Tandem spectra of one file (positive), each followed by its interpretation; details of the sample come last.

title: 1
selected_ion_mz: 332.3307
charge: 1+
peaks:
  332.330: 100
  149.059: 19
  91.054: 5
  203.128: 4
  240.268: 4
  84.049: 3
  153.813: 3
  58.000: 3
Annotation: Ion formula C23H42N+; adduct and structure open.

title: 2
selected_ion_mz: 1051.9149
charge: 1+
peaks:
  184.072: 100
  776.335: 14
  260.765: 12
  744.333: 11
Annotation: Ion formula probably C63H124N2O7P+.
Assigned peaks: m/z 184.072 C5H15NO4P+

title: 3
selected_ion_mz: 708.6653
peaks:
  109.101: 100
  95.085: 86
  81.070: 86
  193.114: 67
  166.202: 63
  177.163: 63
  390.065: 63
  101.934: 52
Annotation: Ion formula probably C48H86NO2+. Estimated probability 0.79.
Structure candidates for C48H82O2 [M+NH4]+, most likely first: lanosteryl oleate, CCCCCCCCC=CCCCCCCCC(=O)OC1CCC2(C)C3=C(CCC2C1(C)C)C1(C)CCC(C(C)CCC=C(C)C)C1(C)CC3 11% | CCCCCCCCC=CCCCCCCCC(=O)OC1CCC23CC24CCC2(C)C(C(C)CCC=C(C)C)CCC2(C)C4CCC3C1(C)C 6% | none of these 83%
Assigned peaks: m/z 81.070 C6H9+ | m/z 95.085 C7H11+ | m/z 109.101 C8H13+ | m/z 177.163 C13H21+

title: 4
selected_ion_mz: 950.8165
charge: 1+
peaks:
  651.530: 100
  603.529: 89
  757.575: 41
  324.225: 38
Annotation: Likely formula C61H104O6 ([M+NH4]+, ion C61H108NO6+).

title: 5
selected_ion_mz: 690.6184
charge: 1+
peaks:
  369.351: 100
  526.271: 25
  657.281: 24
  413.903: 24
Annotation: Probably CE 20:4, C47H76O2, as [M+NH4]+. Estimated probability 0.81.
Assigned peaks: m/z 369.351 C27H45+

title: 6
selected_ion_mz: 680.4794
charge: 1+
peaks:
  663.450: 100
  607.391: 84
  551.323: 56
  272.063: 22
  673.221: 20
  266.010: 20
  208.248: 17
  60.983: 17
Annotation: Tentatively Tris(2,4-di-tert-butylphenyl)phosphate, CC(C)(C)c1ccc(OP(=O)(Oc2ccc(C(C)(C)C)cc2C(C)(C)C)Oc2ccc(C(C)(C)C)cc2C(C)(C)C)c(C(C)(C)C)c1 (C42H63O4P, [M+NH4]+). Class: Organic phosphoric acids and derivatives. A better scan would help confirm this. Estimated probability 0.68.
Structure candidates for C42H63O4P [M+NH4]+, most likely first: Tris(2,4-di-tert-butylphenyl)phosphate, CC(C)(C)c1ccc(OP(=O)(Oc2ccc(C(C)(C)C)cc2C(C)(C)C)Oc2ccc(C(C)(C)C)cc2C(C)(C)C)c(C(C)(C)C)c1 68% | tris(3,5-ditert-butylphenyl) phosphate, CC(C)(C)c1cc(OP(=O)(Oc2cc(C(C)(C)C)cc(C(C)(C)C)c2)Oc2cc(C(C)(C)C)cc(C(C)(C)C)c2)cc(C(C)(C)C)c1 3% | none of these 29%
Assigned peaks: m/z 607.391 C38H56O4P+ (C4H11N lost) | m/z 663.450 C42H64O4P+ (NH3 lost)

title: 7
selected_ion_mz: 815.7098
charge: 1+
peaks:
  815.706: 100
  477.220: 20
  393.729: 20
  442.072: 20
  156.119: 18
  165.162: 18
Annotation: Ion formula C50H96NaO6+; adduct and structure open. This ion alone may not settle the call.

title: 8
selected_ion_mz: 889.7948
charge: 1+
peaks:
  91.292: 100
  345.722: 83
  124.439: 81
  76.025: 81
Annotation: Ion formula C55H105N2O6+; adduct and structure open. This ion alone may not settle the call. Much of the strong signal is not assigned to this ion.

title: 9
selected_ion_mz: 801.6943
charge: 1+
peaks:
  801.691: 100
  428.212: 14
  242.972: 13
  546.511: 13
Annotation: Ion formula C49H94NaO6+; adduct and structure open. This ion alone may not settle the call.

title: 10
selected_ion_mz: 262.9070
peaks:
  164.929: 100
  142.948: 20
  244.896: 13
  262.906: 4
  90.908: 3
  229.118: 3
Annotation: Likely inorganic or metal-containing ion. Estimated probability 0.80.

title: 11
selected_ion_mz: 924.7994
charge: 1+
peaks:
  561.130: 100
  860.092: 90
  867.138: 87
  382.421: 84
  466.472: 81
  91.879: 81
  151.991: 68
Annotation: Ion formula probably C59H106NO6+. Much of the strong signal is not assigned to this ion.

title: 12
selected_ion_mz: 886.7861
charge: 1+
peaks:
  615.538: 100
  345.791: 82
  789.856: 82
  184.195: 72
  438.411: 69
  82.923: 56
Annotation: Ion formula probably C56H104NO6+. Much of the strong signal is not assigned to this ion.

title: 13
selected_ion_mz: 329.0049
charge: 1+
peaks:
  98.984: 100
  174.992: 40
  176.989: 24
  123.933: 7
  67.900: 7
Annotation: Ion formula probably C9H19Cl3O4P+. What was isolated is the M+2 isotope of that ion.

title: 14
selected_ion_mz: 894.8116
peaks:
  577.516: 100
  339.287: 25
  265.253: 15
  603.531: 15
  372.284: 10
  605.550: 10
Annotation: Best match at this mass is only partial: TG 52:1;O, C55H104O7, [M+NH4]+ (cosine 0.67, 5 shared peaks). No formula scored well.

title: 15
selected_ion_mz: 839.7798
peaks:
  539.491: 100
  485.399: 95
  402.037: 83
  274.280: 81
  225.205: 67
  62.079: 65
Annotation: Ion formula probably C51H103N2O6+. This ion alone may not settle the call.

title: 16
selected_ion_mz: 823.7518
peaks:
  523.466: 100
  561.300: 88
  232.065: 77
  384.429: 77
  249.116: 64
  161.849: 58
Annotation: Ion formula probably C50H99N2O6+. This ion alone may not settle the call.

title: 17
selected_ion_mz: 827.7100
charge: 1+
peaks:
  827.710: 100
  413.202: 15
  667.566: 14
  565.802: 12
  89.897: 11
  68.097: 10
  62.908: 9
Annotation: Ion formula C51H96NaO6+; adduct and structure open. This ion alone may not settle the call.

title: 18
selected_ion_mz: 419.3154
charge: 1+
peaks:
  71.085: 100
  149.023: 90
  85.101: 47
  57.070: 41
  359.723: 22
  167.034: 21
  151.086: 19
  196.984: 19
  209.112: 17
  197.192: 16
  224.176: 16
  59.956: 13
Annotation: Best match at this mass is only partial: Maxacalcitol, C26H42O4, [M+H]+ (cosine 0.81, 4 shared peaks). Candidate ion formulas, none certain: C26H43O4+ (62% of fragment height). If right, neutral C26H42O4, [M+H]+. If C26H43O4+: fragment formulas: 167.034 C8H7O4+, 149.023 C8H5O3+, 85.101 C6H13+, 71.085 C5H11+, 57.070 C4H9+.

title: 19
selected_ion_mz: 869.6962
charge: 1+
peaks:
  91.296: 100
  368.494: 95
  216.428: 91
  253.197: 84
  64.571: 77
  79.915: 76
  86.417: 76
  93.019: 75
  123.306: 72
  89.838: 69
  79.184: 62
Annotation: Ion formula probably C53H98KO6+. This ion alone may not settle the call. Much of the strong signal is not assigned to this ion.

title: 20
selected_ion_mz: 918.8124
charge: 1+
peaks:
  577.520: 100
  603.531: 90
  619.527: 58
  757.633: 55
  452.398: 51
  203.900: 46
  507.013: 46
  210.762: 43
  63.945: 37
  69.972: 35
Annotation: Ion formula probably C57H108NO7+.

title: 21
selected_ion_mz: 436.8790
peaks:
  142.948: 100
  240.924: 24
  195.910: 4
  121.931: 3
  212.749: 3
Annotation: Likely inorganic or metal-containing ion. Estimated probability 0.65.

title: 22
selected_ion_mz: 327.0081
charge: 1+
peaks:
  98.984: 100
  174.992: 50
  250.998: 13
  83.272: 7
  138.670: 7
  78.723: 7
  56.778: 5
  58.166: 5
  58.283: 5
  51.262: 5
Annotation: Ion formula probably C9H19Cl3O4P+. Estimated probability 0.80.
Structure candidates for C9H18Cl3O4P [M+H]+, most likely first: Tris(2-chloropropyl) phosphate, CC(Cl)COP(=O)(OCC(C)Cl)OCC(C)Cl 39% | Tris(1-chloro-2-propyl)phosphate, CC(CCl)OP(=O)(OC(C)CCl)OC(C)CCl 17% | bis(1-chloropropan-2-yl) 2-chloropropyl phosphate, CC(Cl)COP(=O)(OC(C)CCl)OC(C)CCl 6% | 1-chloropropan-2-yl bis(2-chloropropyl) phosphate, CC(Cl)COP(=O)(OCC(C)Cl)OC(C)CCl 4% | Tris(3-chloropropyl) phosphate, O=P(OCCCCl)(OCCCCl)OCCCCl 4% | none of these 30%

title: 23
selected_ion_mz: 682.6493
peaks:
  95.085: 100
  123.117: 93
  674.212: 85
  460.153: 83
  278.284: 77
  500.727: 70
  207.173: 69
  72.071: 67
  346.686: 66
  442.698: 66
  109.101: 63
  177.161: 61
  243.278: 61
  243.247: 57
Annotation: Ion formula probably C46H84NO2+. Much of the strong signal is not assigned to this ion.

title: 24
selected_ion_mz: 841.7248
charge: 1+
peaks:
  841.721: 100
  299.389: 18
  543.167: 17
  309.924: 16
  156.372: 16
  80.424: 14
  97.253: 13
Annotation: Ion formula C52H98NaO6+; adduct and structure open. This ion alone may not settle the call.

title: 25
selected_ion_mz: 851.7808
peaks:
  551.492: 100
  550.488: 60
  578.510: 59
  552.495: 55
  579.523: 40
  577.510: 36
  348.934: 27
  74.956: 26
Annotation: Ion formula probably C52H103N2O6+. This ion alone may not settle the call. Estimated probability 0.89.
Assigned peaks: m/z 552.495 C34H66NO4+ | m/z 577.510 C32H69N2O6+ | m/z 578.510 C36H68NO4+

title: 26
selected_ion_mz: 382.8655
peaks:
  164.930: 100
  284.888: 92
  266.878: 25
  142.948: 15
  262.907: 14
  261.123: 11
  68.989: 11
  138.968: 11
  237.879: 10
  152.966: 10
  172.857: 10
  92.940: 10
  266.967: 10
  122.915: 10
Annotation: Likely inorganic or metal-containing ion. Estimated probability 0.80.

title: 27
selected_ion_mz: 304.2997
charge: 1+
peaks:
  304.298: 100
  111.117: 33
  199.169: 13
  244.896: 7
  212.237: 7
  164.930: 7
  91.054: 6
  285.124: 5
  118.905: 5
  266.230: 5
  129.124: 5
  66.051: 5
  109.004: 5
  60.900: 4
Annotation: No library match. No formula scored well.

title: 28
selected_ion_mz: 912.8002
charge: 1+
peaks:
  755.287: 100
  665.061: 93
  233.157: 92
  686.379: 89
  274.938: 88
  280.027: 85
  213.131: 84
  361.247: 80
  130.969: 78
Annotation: Ion formula probably C58H106NO6+. Much of the strong signal is not assigned to this ion.

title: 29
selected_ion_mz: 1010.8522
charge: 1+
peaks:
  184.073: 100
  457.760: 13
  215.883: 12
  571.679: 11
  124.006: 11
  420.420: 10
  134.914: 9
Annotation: Ion formula probably C60H117NO8P+. Estimated probability 0.72.
Assigned peaks: m/z 184.073 C5H15NO4P+ | m/z 420.420 C28H54NO+

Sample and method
Organism or sample type: Homo sapiens
Acquired on: Thermo Q Exactive Orbitrap
Sample metadata: extract: butanol-methanol 1:1; material: prostate cancer cells; genotype: THEM6 overexpression; strain: CWR22res; condition: CWR22res_T6_OE; chromatography: Reversed phase; Acquity CSH C18 (100 x 2.1mm, 1.7um)
Dataset: THEM6-mediated lipid remodelling sustains stress resistance in cancer (Part 3)
